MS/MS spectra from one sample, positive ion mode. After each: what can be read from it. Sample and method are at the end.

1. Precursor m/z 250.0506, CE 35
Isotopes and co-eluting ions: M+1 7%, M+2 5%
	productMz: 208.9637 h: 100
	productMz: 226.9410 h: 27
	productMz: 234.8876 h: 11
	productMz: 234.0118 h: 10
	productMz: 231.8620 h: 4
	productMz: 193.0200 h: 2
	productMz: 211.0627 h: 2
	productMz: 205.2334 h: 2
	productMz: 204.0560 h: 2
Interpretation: Likely inorganic or metal-containing ion. This scan alone may not settle the call. Observed at 768 s.

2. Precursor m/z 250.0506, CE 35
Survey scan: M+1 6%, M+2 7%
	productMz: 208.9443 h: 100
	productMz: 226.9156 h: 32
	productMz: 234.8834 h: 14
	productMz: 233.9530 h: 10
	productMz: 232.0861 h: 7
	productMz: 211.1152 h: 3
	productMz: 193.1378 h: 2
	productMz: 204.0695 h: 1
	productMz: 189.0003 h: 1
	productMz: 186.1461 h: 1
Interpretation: Likely inorganic or metal-containing ion. Observed at 711 s.

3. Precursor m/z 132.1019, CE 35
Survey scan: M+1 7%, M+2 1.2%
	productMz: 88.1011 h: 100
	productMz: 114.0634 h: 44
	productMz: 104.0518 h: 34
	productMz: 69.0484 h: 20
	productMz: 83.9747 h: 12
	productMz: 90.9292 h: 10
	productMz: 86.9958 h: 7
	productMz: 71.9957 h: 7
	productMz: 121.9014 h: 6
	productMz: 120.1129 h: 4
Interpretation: Tentative composition C6H14NO2+. Some main peaks are unassigned, so the spectrum may be mixed. Observed at 745 s.

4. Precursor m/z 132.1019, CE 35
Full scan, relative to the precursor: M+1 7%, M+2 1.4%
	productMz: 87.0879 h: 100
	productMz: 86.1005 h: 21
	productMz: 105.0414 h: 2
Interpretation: Tentative composition C6H14NO2+. Some main peaks are unassigned, so the spectrum may be mixed. Observed at 758 s.

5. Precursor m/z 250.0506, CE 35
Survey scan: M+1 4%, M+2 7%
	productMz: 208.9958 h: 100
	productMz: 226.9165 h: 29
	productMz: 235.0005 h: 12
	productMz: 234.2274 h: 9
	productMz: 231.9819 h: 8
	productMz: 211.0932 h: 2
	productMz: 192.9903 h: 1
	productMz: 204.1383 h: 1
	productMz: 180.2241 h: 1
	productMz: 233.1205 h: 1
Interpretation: Likely inorganic or metal-containing ion. This scan alone may not settle the call. Observed at 761 s.

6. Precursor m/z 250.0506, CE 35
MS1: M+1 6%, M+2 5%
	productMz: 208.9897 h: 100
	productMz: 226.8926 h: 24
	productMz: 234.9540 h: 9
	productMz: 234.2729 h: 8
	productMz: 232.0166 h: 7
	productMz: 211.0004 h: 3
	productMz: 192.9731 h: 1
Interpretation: Likely inorganic or metal-containing ion. This scan alone may not settle the call. Observed at 763 s.

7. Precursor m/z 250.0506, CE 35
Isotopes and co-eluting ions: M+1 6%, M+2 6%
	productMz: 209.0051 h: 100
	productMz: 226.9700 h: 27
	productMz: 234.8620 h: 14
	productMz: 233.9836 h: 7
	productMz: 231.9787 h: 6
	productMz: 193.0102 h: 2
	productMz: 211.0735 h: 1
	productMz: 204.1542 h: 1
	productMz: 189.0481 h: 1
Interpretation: Likely inorganic or metal-containing ion. This scan alone may not settle the call. Observed at 739 s.

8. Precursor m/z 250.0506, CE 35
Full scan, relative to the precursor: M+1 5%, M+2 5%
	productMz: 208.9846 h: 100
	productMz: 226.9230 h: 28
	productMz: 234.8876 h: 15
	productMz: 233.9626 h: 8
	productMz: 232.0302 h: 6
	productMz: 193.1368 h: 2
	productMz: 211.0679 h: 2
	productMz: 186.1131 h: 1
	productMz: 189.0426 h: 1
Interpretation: Likely inorganic or metal-containing ion. Observed at 734 s.

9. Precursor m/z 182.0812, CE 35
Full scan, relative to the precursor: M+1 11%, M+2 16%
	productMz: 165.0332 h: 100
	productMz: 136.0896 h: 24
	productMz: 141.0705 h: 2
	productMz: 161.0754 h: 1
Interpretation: The ion is C9H12NO3+. This scan alone may not settle the call. Some main peaks are unassigned, so the spectrum may be mixed. Observed at 755 s.

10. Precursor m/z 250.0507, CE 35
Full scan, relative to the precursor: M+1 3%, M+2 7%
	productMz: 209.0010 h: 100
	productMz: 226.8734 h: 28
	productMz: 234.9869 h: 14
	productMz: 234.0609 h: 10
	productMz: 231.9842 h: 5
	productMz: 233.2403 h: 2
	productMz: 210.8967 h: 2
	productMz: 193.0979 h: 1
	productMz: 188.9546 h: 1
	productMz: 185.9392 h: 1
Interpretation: Likely inorganic or metal-containing ion. This scan alone may not settle the call. Observed at 730 s.

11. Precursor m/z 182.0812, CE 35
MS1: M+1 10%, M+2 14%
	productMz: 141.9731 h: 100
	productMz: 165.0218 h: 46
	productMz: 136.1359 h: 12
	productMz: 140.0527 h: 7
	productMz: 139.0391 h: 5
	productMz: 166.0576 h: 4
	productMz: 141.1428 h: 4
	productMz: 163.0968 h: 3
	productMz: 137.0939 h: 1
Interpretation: The ion is C9H12NO3+. This scan alone may not settle the call. Some main peaks are unassigned, so the spectrum may be mixed. Observed at 769 s.

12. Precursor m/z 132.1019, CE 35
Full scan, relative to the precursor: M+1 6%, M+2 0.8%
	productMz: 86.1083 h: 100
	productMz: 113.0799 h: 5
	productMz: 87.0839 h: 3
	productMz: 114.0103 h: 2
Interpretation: The ion is C6H14NO2+. Observed at 774 s.

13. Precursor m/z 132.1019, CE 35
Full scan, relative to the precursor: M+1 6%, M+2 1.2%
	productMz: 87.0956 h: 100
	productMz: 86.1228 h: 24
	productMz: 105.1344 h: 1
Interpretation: Tentative composition C6H14NO2+. Some main peaks are unassigned, so the spectrum may be mixed. Observed at 756 s.

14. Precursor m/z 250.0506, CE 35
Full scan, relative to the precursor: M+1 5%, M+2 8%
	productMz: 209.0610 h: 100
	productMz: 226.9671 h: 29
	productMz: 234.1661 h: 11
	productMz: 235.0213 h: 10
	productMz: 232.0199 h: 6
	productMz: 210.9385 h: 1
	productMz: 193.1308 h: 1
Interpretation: Likely inorganic or metal-containing ion. This scan alone may not settle the call. Observed at 714 s.

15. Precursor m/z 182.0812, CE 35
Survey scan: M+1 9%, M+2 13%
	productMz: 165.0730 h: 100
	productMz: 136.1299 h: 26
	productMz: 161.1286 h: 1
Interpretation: Tentative composition C9H12NO3+. This scan alone may not settle the call. Some main peaks are unassigned, so the spectrum may be mixed. Observed at 751 s.

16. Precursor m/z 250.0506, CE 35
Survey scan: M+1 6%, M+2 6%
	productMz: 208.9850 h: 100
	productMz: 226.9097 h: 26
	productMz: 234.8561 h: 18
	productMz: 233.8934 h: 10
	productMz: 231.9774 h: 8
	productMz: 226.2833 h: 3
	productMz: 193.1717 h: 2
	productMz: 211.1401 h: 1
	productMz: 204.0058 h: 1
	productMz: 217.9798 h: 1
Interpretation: Likely inorganic or metal-containing ion. Observed at 722 s.

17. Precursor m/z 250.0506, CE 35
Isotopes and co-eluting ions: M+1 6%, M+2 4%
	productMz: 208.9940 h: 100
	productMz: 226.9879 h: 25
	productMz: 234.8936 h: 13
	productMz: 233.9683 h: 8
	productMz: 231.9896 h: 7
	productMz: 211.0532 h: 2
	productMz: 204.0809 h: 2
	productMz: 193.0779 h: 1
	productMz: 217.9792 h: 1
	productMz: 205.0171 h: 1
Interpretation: Likely inorganic or metal-containing ion. This scan alone may not settle the call. Observed at 775 s.

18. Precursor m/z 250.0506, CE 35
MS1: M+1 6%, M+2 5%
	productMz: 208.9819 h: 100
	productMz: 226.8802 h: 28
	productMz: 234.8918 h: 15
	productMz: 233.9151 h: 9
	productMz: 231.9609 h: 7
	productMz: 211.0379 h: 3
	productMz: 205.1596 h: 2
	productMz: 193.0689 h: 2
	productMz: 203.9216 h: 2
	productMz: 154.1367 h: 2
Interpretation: Likely inorganic or metal-containing ion. This scan alone may not settle the call. Observed at 770 s.

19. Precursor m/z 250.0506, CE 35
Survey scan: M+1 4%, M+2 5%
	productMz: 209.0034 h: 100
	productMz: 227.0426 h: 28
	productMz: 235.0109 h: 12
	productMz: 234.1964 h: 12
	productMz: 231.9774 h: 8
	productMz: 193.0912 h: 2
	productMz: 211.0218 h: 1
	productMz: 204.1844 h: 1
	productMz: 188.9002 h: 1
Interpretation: Likely inorganic or metal-containing ion. This scan alone may not settle the call. Observed at 706 s.

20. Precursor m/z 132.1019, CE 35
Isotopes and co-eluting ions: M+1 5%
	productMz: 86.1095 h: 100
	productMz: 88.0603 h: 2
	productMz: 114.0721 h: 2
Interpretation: The ion is C6H14NO2+. Observed at 773 s.

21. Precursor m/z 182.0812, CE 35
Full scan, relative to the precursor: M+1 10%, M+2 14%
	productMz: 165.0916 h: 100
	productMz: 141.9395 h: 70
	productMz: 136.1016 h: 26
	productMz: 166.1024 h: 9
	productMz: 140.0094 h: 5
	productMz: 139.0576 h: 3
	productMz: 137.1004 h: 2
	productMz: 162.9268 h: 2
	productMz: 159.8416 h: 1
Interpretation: The ion is C9H12NO3+. This scan alone may not settle the call. Some main peaks are unassigned, so the spectrum may be mixed. Observed at 767 s.

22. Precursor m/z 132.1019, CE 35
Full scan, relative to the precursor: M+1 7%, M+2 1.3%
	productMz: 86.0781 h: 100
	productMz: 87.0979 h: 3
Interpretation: Tentative composition C6H14NO2+. Some main peaks are unassigned, so the spectrum may be mixed. Observed at 762 s.

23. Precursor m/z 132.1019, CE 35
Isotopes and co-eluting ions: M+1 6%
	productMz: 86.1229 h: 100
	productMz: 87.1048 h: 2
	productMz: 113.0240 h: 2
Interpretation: Tentative composition C6H14NO2+. Some main peaks are unassigned, so the spectrum may be mixed. Observed at 777 s.

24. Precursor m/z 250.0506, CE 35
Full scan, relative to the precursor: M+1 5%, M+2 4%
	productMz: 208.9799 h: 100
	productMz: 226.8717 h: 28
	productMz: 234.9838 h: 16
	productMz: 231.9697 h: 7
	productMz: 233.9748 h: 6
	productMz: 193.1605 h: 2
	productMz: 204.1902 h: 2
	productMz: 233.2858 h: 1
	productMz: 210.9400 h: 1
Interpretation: Likely inorganic or metal-containing ion. Observed at 719 s.

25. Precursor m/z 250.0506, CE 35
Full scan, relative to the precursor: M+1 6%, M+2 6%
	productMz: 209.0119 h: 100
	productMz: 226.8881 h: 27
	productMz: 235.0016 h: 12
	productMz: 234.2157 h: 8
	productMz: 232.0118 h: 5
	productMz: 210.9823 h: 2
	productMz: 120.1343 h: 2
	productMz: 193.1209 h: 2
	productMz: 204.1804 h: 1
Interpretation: Likely inorganic or metal-containing ion. This scan alone may not settle the call. Observed at 742 s.

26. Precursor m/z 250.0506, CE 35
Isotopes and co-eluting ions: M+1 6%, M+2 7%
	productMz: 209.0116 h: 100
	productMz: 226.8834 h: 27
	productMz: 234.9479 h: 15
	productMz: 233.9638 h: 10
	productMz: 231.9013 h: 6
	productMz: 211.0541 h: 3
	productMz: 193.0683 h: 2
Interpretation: Likely inorganic or metal-containing ion. This scan alone may not settle the call. Observed at 780 s.

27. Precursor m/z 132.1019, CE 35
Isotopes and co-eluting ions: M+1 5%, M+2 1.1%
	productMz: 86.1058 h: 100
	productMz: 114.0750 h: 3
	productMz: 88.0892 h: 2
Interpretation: Tentative composition C6H14NO2+. Some main peaks are unassigned, so the spectrum may be mixed. Observed at 768 s.

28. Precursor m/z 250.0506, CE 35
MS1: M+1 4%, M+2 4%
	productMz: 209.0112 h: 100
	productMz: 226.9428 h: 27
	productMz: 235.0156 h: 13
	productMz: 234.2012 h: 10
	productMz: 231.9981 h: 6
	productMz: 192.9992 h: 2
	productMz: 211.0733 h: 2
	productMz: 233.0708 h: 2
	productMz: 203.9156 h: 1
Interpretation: Likely inorganic or metal-containing ion. This scan alone may not settle the call. Observed at 737 s.

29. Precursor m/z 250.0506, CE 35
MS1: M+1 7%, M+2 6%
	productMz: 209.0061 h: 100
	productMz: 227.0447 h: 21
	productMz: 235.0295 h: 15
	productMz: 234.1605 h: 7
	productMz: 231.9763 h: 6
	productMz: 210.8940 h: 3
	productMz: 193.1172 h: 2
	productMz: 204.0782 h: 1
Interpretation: Likely inorganic or metal-containing ion. This scan alone may not settle the call. Observed at 725 s.

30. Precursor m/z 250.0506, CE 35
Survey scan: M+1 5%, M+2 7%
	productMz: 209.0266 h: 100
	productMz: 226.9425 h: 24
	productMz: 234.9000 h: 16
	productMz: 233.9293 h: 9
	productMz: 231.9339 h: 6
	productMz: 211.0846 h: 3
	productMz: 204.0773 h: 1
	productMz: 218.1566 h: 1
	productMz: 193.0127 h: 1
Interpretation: Likely inorganic or metal-containing ion. This scan alone may not settle the call. Observed at 732 s.

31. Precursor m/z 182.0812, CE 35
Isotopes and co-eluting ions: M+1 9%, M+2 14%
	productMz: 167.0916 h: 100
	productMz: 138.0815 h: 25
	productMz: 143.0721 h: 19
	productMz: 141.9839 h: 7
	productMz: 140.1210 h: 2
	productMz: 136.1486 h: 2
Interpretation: The ion is C9H12NO3+. This scan alone may not settle the call. Some main peaks are unassigned, so the spectrum may be mixed. Observed at 766 s.

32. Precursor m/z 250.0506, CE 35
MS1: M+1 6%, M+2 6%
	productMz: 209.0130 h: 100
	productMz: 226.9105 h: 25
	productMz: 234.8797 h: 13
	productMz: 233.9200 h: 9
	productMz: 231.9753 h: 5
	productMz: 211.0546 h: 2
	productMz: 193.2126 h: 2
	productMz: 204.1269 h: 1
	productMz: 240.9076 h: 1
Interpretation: Likely inorganic or metal-containing ion. This scan alone may not settle the call. Observed at 777 s.

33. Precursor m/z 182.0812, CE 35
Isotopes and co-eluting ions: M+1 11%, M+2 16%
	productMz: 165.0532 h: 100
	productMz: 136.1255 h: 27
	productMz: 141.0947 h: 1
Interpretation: The ion is C9H12NO3+. This scan alone may not settle the call. Observed at 753 s.
Peak formulas, by exact mass: 165.0532 = C9H9O3+

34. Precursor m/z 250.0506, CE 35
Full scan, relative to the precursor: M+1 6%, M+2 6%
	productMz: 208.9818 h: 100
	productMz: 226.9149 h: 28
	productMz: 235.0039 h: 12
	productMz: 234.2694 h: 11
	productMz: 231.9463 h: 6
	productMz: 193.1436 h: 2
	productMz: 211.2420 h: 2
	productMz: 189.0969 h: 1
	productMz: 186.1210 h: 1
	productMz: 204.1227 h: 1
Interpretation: Likely inorganic or metal-containing ion. Observed at 708 s.

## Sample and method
Listed for the study as a whole: Physcomitrium patens, blank sample
Instrument: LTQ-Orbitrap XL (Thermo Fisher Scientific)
Sample metadata: tissue: gametophore; treatment: 18O treatment; organism: Physcomitrium patens; strain: Gransden
Study: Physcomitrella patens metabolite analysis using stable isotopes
